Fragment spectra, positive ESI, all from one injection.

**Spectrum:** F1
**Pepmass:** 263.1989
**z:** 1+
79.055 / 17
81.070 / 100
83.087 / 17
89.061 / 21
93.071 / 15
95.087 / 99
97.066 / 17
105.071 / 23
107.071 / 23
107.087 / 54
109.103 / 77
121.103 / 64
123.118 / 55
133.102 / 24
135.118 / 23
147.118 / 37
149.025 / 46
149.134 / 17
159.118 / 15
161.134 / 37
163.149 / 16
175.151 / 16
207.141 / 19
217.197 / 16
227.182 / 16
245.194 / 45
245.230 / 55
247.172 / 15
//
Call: Low-mass fragments fit 81.070 C6H9+. Retention 317 s.

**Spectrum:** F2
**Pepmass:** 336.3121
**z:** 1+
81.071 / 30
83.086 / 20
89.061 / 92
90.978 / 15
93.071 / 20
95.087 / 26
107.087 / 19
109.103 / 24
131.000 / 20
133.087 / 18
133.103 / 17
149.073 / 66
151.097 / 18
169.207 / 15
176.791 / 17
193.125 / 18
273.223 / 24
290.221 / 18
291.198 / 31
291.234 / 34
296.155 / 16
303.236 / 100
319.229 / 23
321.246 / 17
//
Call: Tentative composition C18H42NO4+. A better scan would help confirm this. Much of the strong signal is not assigned to this ion. Retention 317 s.

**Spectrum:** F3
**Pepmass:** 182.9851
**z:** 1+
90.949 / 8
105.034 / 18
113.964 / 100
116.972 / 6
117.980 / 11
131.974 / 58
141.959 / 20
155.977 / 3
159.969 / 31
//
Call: Likely inorganic or metal-containing ion. Confidence 0.80. Retention 322 s.

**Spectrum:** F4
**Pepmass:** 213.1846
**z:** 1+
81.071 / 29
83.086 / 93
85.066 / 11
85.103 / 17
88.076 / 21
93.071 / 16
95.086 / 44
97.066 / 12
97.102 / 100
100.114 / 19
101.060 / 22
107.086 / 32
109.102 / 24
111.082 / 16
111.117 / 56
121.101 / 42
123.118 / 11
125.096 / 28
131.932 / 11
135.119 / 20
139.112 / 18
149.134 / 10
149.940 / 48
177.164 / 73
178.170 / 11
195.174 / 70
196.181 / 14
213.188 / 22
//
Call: [M+H]+ of C13H24O2; a weak lead is delta-Tridecalactone, CCCCCCCCC1CCCC(=O)O1 or something close to it. Likely class: Lactones. Confidence 0.59. Retention 320 s.
Annotated peaks: m/z 213.188 C13H25O2+ (precursor) | m/z 195.174 C13H23O+ (H2O lost) | m/z 177.164 C13H21+ (2 H2O lost) | m/z 139.112 C9H15O+ (C4H10O lost) | m/z 125.096 C8H13O+ (C5H12O lost) | m/z 111.117 C8H15+ | m/z 109.102 C8H13+ | m/z 107.086 C8H11+ | m/z 101.060 C5H9O2+ | m/z 97.102 C7H13+ | m/z 95.086 C7H11+ | m/z 83.086 C6H11+ | m/z 81.071 C6H9+

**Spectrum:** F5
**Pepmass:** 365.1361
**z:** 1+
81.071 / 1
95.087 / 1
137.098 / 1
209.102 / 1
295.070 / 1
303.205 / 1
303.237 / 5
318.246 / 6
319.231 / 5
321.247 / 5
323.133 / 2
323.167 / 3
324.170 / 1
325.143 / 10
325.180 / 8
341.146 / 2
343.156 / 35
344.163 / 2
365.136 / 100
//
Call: Tentative composition C20H22NaO5+. A better scan would help confirm this. Retention 317 s.

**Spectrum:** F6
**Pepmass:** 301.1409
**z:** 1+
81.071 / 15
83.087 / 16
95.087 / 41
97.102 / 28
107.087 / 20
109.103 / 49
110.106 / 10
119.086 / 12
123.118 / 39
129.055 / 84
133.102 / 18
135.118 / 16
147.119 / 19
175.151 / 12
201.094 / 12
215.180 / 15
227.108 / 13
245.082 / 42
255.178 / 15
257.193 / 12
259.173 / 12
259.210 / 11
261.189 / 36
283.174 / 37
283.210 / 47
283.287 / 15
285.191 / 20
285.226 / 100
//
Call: Low-mass fragments fit 133.102 C10H13+, 119.086 C9H11+. Retention 321 s.

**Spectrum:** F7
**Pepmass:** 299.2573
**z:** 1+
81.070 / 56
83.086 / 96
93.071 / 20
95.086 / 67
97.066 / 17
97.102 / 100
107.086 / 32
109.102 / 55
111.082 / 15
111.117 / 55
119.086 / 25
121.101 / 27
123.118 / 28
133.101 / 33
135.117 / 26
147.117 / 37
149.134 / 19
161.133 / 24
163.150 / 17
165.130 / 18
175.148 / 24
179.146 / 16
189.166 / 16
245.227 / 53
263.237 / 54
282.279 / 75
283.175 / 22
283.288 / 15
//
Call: Likely formula C18H34O3 ([M+H]+, ion C18H35O3+). Confidence 0.79. Retention 320 s.
Annotated peaks: m/z 245.227 C18H29+ (3 H2O lost) | m/z 161.133 C12H17+ | m/z 147.117 C11H15+ | m/z 135.117 C10H15+ | m/z 133.101 C10H13+ | m/z 121.101 C9H13+ | m/z 119.086 C9H11+ | m/z 111.117 C8H15+ | m/z 109.102 C8H13+ | m/z 107.086 C8H11+ | m/z 97.102 C7H13+ | m/z 97.066 C6H9O+ | m/z 95.086 C7H11+ | m/z 93.071 C7H9+ | m/z 83.086 C6H11+ | m/z 81.070 C6H9+
Ranked candidates for C18H34O3 [M+H]+: FA 18:1+1O, CCCCCCCCC1OC1CCCCCCCC(=O)O (30%) | 10-Oxooctadecanoic acid, CCCCCCCCC(=O)CCCCCCCCC(=O)O (5%) | 12-Oxooctadecanoic acid, CCCCCCC(=O)CCCCCCCCCCC(=O)O (4%) | not listed (61%)

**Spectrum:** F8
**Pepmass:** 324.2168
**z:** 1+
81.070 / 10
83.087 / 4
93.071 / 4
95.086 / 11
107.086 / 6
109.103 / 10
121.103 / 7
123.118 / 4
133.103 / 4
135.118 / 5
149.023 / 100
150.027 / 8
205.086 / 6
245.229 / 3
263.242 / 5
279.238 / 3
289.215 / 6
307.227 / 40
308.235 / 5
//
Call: Likely formula C18H26O4 ([M+NH4]+, ion C18H30NO4+). A better scan would help confirm this. Confidence 0.89. Retention 322 s.
Annotated peaks: m/z 149.023 C8H5O3+ | m/z 135.118 C10H15+ | m/z 107.086 C8H11+ | m/z 95.086 C7H11+ | m/z 81.070 C6H9+

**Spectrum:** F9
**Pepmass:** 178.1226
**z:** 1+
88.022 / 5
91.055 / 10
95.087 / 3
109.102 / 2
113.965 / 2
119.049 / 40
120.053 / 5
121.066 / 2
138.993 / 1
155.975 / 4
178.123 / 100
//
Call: Ion formula C11H16NO+; adduct and structure open. A better scan would help confirm this. Confidence 0.97. Retention 316 s.
Annotated peaks: m/z 178.123 C11H16NO+ (precursor) | m/z 121.066 C8H9O+ (C3H7N lost) | m/z 119.049 C8H7O+ (C3H9N lost) | m/z 109.102 C8H13+ (C3H3NO lost) | m/z 95.087 C7H11+ (C4H5NO lost) | m/z 91.055 C7H7+ (C4H9NO lost)

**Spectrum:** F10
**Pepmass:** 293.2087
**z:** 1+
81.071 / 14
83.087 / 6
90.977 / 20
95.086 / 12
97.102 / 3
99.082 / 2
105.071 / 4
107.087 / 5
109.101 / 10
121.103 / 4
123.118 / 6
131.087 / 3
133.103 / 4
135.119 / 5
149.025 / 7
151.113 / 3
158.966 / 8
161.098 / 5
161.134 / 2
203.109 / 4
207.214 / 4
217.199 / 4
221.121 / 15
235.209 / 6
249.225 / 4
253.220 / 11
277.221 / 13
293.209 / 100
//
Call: Tentative composition C16H30NaO3+. Another ion of the same compound would help confirm this. Retention 319 s.

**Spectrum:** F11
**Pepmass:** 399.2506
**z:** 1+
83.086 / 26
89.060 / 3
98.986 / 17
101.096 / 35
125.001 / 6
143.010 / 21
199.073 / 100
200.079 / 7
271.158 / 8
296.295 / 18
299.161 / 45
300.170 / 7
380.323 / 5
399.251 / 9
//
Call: [M+H]+ of C18H39O7P, probably Tri(butoxyethyl)phosphate, CCCCOCCOP(=O)(OCCOCCCC)OCCOCCCC. Likely class: Organic phosphoric acids and derivatives. A better scan would help confirm this. Confidence 0.84. Retention 318 s.
Annotated peaks: m/z 399.251 C18H40O7P+ (precursor) | m/z 199.073 C6H16O5P+ | m/z 143.010 C2H8O5P+ | m/z 101.096 C6H13O+ (piece *CCOCCCC) | m/z 83.086 C6H11+
Ranked candidates for C18H39O7P [M+H]+: Tri(butoxyethyl)phosphate, CCCCOCCOP(=O)(OCCOCCCC)OCCOCCCC (84%) | not listed (16%)

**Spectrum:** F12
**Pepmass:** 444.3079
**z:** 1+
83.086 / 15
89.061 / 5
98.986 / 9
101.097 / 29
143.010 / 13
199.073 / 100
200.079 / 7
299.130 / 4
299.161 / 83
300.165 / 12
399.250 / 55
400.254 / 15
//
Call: Likely formula C20H43O7P ([M+NH4]+, ion C20H47NO7P+). Retention 320 s.

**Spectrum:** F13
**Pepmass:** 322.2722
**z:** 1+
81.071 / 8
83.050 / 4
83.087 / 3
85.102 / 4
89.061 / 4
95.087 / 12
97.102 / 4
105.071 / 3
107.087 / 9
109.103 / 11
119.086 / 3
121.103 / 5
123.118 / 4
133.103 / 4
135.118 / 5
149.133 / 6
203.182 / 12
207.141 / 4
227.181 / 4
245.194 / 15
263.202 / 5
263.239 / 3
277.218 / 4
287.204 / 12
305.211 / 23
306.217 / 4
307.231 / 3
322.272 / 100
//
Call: Low-mass fragments fit 119.086 C9H11+. Retention 317 s.

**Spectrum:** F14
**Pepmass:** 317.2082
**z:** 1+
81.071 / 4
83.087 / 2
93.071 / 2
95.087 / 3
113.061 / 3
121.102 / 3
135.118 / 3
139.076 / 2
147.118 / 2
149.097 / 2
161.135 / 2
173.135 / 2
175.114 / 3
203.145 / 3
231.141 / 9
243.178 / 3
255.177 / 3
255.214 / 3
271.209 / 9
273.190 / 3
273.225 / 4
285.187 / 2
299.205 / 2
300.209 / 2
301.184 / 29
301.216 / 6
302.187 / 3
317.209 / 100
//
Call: Tentative composition C18H30NaO3+. A better scan would help confirm this. Retention 317 s.

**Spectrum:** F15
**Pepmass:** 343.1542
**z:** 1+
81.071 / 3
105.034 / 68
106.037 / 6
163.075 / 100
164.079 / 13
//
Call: Tentatively Di(propylene glycol) dibenzoate, CC(COCC(C)OC(=O)c1ccccc1)OC(=O)c1ccccc1 (C20H22O5, [M+H]+). Likely class: Benzene and substituted derivatives. Confidence 0.61. Retention 321 s.
Annotated peaks: m/z 163.075 C10H11O2+ | m/z 105.034 C7H5O+
Ranked candidates for C20H22O5 [M+H]+: Di(propylene glycol) dibenzoate, CC(COCC(C)OC(=O)c1ccccc1)OC(=O)c1ccccc1 (61%) | 2-(2-benzoyloxypropoxy)propyl benzoate, CC(COC(=O)c1ccccc1)OCC(C)OC(=O)c1ccccc1 (11%) | 3-(3-benzoyloxypropoxy)propyl benzoate, O=C(OCCCOCCCOC(=O)c1ccccc1)c1ccccc1 (10%) | 2-(1-benzoyloxypropan-2-yloxy)propyl benzoate, CC(COC(=O)c1ccccc1)OC(C)COC(=O)c1ccccc1 (9%) | not listed (9%)

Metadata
Mass spectrometer: Q Exactive
Run type: blank
Project: MS Group 4 Person 4.1 through 4.4
MassIVE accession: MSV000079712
